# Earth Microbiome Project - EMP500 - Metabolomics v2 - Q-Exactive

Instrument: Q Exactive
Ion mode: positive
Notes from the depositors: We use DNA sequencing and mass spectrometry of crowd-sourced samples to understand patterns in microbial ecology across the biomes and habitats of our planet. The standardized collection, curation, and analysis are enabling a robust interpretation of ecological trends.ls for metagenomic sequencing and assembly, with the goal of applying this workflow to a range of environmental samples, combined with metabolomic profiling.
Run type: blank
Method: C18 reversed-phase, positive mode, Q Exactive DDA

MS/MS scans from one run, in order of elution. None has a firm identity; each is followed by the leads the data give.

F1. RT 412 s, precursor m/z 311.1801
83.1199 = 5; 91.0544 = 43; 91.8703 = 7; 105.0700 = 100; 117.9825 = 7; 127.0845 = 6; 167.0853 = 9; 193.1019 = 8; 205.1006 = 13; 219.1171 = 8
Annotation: Formula candidates: C24H23+ 0.71. Assuming C24H23+: fragments: 219.1171 C17H15+, 205.1006 C16H13+, 193.1019 C15H13+, 167.0853 C13H11+, 105.0700 C8H9+, 91.0544 C7H7+. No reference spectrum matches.

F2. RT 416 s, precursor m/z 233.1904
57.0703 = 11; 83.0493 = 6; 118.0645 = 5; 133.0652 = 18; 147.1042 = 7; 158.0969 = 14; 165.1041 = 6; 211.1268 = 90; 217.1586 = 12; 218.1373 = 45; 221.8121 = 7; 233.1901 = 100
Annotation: Composition C16H25O+; not identified further. This scan alone may not settle the call.

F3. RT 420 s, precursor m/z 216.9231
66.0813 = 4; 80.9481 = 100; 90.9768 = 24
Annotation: Likely salt cluster ion: C2H2O4ClNa4+. This scan alone may not settle the call.

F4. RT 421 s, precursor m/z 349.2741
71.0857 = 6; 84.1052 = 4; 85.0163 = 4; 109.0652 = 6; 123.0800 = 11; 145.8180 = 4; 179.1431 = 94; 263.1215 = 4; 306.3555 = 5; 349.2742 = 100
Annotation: [M+H]+ of C22H36O3; a weak lead is 12,15-Epoxy-13,14-dimethyleicosa-10,12,14-trienoic acid, CCCCCc1oc(C=CCCCCCCCCC(=O)O)c(C)c1C or something close to it.
Candidates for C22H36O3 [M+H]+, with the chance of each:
- 12,15-Epoxy-13,14-dimethyleicosa-10,12,14-trienoic acid, CCCCCc1oc(C=CCCCCCCCCC(=O)O)c(C)c1C 0.30
- 10-(4-octylfuran-3-yl)dec-8-enoic acid, CCCCCCCCc1cocc1CC=CCCCCCCC(=O)O 0.04
- not listed 0.66
Annotated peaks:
- 349.2742 = C22H37O3+ (precursor)
- 179.1431 = C12H19O+
- 123.0800 = C8H11O+
- 109.0652 = C7H9O+
- 71.0857 = C5H11+

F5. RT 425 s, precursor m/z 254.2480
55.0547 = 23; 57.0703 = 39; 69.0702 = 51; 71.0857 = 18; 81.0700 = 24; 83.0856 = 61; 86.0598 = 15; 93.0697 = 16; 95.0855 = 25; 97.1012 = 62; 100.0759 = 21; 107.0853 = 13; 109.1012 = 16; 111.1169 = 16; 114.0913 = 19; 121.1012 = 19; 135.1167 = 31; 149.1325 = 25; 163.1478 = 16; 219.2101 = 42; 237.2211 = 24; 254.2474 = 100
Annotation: Ion C16H32NO+, likely [M+H]+ of C16H31NO; structure open. Likely class: Fatty Acyls.
Annotated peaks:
- 254.2474 = C16H32NO+ (precursor)
- 237.2211 = C16H29O+ loss of NH3
- 219.2101 = C16H27+ loss of H2O + NH3
- 135.1167 = C10H15+
- 121.1012 = C9H13+
- 114.0913 = C6H12NO+
- 111.1169 = C8H15+
- 109.1012 = C8H13+
- 107.0853 = C8H11+
- 100.0759 = C5H10NO+
- 97.1012 = C7H13+
- 95.0855 = C7H11+
- 93.0697 = C7H9+
- 86.0598 = C4H8NO+
- 83.0856 = C6H11+
- 81.0700 = C6H9+
- 71.0857 = C5H11+
- 69.0702 = C5H9+
- 57.0703 = C4H9+
- 55.0547 = C4H7+

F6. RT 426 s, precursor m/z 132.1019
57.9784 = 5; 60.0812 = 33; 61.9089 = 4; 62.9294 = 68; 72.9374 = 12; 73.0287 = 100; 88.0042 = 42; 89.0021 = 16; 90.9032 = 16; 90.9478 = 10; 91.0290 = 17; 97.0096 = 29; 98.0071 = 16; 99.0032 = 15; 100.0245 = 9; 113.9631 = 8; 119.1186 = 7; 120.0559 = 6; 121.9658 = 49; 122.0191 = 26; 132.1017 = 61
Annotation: Composition C6H14NO2+; not identified further. Much of the strong signal is not assigned to this ion.

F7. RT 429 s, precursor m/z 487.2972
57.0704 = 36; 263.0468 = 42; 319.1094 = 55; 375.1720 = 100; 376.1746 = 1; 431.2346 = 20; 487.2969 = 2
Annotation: Tentatively CC(C)(C)c1cc2c(c(C(C)(C)C)c1)OP(=O)(O)Oc1c(cc(C(C)(C)C)cc1C(C)(C)C)C2 (C29H43O4P, [M+H]+).
Candidates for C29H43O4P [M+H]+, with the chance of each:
- CC(C)(C)c1cc2c(c(C(C)(C)C)c1)OP(=O)(O)Oc1c(cc(C(C)(C)C)cc1C(C)(C)C)C2 0.54
- CC(C)(C)c1ccc2c(C(C)(C)C)c1Cc1c(C(C)(C)C)ccc(c1C(C)(C)C)OP(=O)(O)O2 0.04
- COP1(=O)Oc2c(cc(C(C)(C)C)cc2C(C)(C)C)-c2cc(C(C)(C)C)cc(C(C)(C)C)c2O1 0.04
- CC(C)(C)c1cc2c(c(C(C)(C)C)c1)Cc1c(cc(C(C)(C)C)cc1C(C)(C)C)OP(=O)(O)O2 0.04
- not listed 0.34
Annotated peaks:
- 487.2969 = C29H44O4P+ (precursor)
- 431.2346 = C25H36O4P+ loss of C4H8
- 375.1720 = C21H28O4P+
- 319.1094 = C17H20O4P+
- 263.0468 = C13H12O4P+
- 57.0704 = C4H9+

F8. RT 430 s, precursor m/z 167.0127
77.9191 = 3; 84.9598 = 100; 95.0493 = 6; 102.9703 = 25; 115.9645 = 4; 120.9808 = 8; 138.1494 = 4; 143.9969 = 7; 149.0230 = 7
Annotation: Likely calcium adduct ion: CaC5H7N2O2+.

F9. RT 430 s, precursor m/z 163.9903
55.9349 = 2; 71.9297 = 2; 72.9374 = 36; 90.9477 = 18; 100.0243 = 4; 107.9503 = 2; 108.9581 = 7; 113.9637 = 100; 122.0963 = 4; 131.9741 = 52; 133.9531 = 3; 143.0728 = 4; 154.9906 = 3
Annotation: Reads as inorganic or metal-containing ion.

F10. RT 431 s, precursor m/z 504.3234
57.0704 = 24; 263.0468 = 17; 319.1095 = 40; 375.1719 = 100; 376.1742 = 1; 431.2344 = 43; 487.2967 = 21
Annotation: Tentatively CC(C)(C)c1cc2c(c(C(C)(C)C)c1)OP(=O)(O)Oc1c(cc(C(C)(C)C)cc1C(C)(C)C)C2 (C29H43O4P, [M+NH4]+).
Candidates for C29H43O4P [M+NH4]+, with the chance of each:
- CC(C)(C)c1cc2c(c(C(C)(C)C)c1)OP(=O)(O)Oc1c(cc(C(C)(C)C)cc1C(C)(C)C)C2 0.63
- not listed 0.37
Annotated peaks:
- 487.2967 = C29H44O4P+ loss of NH3
- 431.2344 = C25H36O4P+ loss of C4H11N
- 375.1719 = C21H28O4P+
- 319.1095 = C17H20O4P+
- 263.0468 = C13H12O4P+
- 57.0704 = C4H9+

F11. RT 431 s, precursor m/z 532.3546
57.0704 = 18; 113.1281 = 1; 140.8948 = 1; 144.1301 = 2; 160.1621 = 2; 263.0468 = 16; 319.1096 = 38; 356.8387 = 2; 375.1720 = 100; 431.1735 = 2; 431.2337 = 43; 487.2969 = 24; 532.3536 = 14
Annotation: Losses from the precursor: C2H7N to 487.2969. Fragments with one fitting formula: 57.0704 C4H9+. Formula candidates: C31H51NO4P+ 0.40. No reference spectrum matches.

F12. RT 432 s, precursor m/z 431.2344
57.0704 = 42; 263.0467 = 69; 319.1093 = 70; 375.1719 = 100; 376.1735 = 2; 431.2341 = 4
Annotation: Ion formula probably C25H36O4P+. This scan alone may not settle the call.
Annotated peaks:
- 431.2341 = C25H36O4P+ (precursor)
- 375.1719 = C21H28O4P+ loss of C4H8
- 319.1093 = C17H20O4P+
- 263.0467 = C13H12O4P+
- 57.0704 = C4H9+

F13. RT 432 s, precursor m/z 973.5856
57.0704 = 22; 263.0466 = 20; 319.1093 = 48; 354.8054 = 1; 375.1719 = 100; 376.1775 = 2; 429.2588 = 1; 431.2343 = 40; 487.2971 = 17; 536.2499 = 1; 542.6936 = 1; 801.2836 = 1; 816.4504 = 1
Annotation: Ion formula probably C58H87O8P2+.
Candidates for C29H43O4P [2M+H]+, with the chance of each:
- CC(C)(C)c1cc2c(c(C(C)(C)C)c1)OP(=O)(O)Oc1c(cc(C(C)(C)C)cc1C(C)(C)C)C2 0.30
- not listed 0.70
Annotated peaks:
- 487.2971 = C29H44O4P+
- 431.2343 = C25H36O4P+
- 375.1719 = C21H28O4P+
- 319.1093 = C17H20O4P+
- 263.0466 = C13H12O4P+
- 57.0704 = C4H9+

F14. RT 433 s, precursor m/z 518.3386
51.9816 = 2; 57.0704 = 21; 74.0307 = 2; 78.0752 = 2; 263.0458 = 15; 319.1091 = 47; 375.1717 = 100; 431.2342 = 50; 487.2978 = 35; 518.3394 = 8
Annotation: Ion formula probably C25H52NNaO6P+. What was isolated is the M+2 isotope of that ion.

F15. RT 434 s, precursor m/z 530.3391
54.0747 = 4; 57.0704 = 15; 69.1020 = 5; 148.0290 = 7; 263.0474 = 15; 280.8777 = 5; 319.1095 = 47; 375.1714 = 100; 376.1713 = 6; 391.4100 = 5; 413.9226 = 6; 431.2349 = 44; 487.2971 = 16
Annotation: Formula candidates: C31H49NO4P+ 0.77. If right, neutral C31H48NO4P, [M+H]+. Assuming C31H49NO4P+: fragments: 487.2971 C29H44O4P+, 431.2349 C25H36O4P+, 375.1714 C21H28O4P+, 319.1095 C17H20O4P+, 263.0474 C13H12O4P+, 57.0704 C4H9+. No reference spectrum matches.
